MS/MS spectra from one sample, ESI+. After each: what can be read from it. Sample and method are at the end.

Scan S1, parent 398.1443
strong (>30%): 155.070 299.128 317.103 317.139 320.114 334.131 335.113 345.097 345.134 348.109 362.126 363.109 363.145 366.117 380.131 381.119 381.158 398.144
Best ion formula, uncertain: C18H24NO9+. tR 221 s.

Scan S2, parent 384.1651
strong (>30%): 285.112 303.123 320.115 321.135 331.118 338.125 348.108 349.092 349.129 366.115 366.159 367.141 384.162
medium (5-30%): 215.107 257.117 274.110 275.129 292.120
Neutral losses: H2O + NH3 to 349.129. tR 222 s.

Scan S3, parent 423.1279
strong (>30%): 405.123 405.171 423.128 [C20H23O10+ precursor]
medium (5-30%): 239.106 [C16H15O2+] 267.102 [C17H15O3+] 271.097 [C16H15O4+] 285.113 299.092 [C17H15O5+] 299.129 313.108 [C18H17O5+] 331.120 359.113 [C19H19O7+ (CH2O2 + H2O lost)] 359.153 377.123 [C19H21O8+ (CH2O2 lost)] 387.110 387.153 391.153 406.155
Best ion formula, uncertain: C20H23O10+. This scan alone may not settle the call. tR 222 s.

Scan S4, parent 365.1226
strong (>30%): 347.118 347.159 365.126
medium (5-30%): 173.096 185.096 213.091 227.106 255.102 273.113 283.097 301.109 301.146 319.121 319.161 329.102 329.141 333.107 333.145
Neutral losses: 2 H2O to 329.102. tR 223 s.

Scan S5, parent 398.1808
strong (>30%): 289.107 [C16H17O5+] 299.128 [C18H19O4+ (CH9NO4 lost)] 317.102 [C17H17O6+ (C2H11NO2 lost)] 317.138 [C18H21O5+ (CH7NO3 lost)] 320.115 334.131 335.112 [C17H19O7+ (C2H9NO lost)] 335.150 345.134 [C19H21O6+ (2 H2O + NH3 lost)] 352.139 [C17H22NO7+ (C2H6O lost)] 362.125 363.108 363.145 [C19H23O7+ (H2O + NH3 lost)] 366.117 380.134 381.114 381.164 398.183 [C19H28NO8+ precursor]
Best ion formula, uncertain: C19H28NO8+. This ion alone may not settle the call. tR 224 s.

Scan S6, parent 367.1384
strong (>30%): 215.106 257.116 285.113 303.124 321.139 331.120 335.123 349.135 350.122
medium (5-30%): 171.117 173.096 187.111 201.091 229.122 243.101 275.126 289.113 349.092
Neutral losses: CH2O2 + H2O to 303.124. By mass alone: 171.117 C13H15+. tR 225 s.

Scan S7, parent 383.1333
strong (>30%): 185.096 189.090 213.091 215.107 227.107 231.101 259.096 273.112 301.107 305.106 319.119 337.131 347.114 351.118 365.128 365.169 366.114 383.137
Neutral losses: CH2O2 + H2O to 319.119. tR 226 s.

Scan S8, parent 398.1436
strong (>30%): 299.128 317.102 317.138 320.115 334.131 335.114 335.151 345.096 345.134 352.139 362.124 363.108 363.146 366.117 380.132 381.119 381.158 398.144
Composition C18H24NO9+; not identified further. tR 227 s.

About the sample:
Source given for the study: environmental samples
MS platform: Q Exactive
Sample: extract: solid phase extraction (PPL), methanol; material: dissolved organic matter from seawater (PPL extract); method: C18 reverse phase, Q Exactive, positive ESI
Project: Lab ETNP 2017 and 2018
